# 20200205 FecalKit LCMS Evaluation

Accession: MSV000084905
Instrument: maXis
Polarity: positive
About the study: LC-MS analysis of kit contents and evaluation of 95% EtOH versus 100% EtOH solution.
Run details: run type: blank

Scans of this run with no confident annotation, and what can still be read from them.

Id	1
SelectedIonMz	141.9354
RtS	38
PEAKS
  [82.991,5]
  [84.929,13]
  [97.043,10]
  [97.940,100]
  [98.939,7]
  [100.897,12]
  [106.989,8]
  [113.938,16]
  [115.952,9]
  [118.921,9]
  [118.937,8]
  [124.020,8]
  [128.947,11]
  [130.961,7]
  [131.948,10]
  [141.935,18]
Reads as inorganic or metal-containing ion. This scan alone may not settle the call. Estimated probability 0.71.

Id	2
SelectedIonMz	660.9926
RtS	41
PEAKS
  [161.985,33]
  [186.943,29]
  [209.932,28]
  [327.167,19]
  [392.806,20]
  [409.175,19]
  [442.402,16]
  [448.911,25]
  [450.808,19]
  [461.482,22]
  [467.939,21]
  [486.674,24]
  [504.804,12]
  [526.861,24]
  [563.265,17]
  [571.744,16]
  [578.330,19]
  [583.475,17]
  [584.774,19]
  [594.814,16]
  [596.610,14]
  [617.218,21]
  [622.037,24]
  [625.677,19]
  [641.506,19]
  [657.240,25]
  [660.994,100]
Reads as inorganic or metal-containing ion. Estimated probability 0.65.

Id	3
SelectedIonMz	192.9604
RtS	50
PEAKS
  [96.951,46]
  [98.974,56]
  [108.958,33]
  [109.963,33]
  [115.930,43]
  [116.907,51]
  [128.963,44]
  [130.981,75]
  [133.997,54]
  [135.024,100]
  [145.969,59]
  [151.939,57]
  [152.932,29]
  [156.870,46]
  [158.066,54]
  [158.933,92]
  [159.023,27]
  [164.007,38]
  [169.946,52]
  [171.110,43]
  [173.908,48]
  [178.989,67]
Reads as inorganic or metal-containing ion. Estimated probability 0.65.

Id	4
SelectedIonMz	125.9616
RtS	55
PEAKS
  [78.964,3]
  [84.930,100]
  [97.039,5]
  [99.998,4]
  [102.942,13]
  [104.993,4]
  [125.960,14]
Reads as inorganic or metal-containing ion. Estimated probability 0.80.

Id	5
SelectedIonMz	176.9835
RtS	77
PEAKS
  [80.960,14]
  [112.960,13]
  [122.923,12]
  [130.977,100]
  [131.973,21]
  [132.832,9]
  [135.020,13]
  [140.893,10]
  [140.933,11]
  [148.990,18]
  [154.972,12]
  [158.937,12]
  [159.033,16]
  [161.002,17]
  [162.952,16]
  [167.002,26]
Reads as inorganic or metal-containing ion. Estimated probability 0.65.

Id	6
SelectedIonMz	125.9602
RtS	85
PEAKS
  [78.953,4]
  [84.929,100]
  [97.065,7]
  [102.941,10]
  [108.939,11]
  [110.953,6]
Reads as inorganic or metal-containing ion. Estimated probability 0.65.

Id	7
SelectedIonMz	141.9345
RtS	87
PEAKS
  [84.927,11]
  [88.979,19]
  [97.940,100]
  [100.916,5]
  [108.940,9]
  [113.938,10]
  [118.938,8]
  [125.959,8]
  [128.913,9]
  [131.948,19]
Reads as inorganic or metal-containing ion. This scan alone may not settle the call. Estimated probability 0.76.

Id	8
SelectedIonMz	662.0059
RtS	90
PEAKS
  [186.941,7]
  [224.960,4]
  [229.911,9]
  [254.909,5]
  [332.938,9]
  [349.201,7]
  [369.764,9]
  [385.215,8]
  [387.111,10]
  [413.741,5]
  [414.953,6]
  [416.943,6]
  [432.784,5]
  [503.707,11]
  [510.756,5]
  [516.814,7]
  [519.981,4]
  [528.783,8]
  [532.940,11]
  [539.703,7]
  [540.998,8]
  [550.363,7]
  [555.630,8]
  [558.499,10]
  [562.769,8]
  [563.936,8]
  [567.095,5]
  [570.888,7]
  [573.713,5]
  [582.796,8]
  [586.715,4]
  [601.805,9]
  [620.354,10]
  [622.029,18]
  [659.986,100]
Reads as inorganic or metal-containing ion. Estimated probability 0.65.

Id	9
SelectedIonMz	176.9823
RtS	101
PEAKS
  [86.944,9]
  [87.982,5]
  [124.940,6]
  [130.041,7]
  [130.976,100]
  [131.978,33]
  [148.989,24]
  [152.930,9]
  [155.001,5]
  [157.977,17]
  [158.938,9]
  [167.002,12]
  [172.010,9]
Reads as inorganic or metal-containing ion. Estimated probability 0.65.

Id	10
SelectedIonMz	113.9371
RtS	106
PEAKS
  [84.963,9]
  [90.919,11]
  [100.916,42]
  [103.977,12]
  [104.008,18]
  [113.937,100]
Reads as inorganic or metal-containing ion. Estimated probability 0.65.

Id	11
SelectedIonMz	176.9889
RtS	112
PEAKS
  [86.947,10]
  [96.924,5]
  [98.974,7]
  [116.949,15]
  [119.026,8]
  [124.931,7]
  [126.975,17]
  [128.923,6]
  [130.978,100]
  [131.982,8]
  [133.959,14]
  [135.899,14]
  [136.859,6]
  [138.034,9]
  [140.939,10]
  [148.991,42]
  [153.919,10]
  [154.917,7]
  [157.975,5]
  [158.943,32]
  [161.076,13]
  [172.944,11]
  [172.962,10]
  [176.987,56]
Reads as inorganic or metal-containing ion. Estimated probability 0.65.

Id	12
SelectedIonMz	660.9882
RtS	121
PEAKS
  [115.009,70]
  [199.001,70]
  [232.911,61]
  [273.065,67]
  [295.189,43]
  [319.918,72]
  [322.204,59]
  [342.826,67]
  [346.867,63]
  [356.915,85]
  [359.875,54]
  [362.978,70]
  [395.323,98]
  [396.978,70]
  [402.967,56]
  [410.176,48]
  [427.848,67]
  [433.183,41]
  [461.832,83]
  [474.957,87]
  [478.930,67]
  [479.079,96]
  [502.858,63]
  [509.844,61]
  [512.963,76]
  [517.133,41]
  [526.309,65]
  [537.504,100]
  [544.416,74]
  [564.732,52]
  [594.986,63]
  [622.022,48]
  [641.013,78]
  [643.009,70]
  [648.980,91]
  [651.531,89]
Reads as inorganic or metal-containing ion. Estimated probability 0.65.

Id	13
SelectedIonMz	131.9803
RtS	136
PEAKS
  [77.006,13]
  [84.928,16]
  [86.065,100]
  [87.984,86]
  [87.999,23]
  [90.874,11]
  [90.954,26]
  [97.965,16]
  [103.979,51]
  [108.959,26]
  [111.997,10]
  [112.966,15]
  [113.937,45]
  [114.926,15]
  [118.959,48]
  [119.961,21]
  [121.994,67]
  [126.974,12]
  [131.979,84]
Reads as inorganic or metal-containing ion. Estimated probability 0.65.

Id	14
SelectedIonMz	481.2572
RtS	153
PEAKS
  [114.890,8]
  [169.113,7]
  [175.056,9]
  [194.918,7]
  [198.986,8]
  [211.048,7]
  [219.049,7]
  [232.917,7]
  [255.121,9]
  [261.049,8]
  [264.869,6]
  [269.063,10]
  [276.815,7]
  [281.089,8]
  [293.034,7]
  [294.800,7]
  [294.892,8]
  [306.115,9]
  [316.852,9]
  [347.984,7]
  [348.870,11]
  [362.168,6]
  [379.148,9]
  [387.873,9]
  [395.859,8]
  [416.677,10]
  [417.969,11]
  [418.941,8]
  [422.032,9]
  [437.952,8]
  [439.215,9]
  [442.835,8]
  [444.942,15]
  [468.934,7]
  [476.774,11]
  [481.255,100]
Ion formula probably C27H38NaO6+. This ion alone may not settle the call.

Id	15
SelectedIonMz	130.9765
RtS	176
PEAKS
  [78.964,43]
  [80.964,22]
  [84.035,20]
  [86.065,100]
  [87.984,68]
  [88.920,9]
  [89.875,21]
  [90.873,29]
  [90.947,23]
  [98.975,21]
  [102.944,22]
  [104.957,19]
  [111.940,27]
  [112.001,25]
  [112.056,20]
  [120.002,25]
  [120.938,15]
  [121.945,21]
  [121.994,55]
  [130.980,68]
Reads as inorganic or metal-containing ion. Estimated probability 0.65.

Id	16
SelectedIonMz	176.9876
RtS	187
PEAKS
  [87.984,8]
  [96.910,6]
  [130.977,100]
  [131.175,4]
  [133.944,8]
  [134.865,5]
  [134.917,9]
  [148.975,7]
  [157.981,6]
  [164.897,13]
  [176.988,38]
Reads as inorganic or metal-containing ion. Estimated probability 0.65.
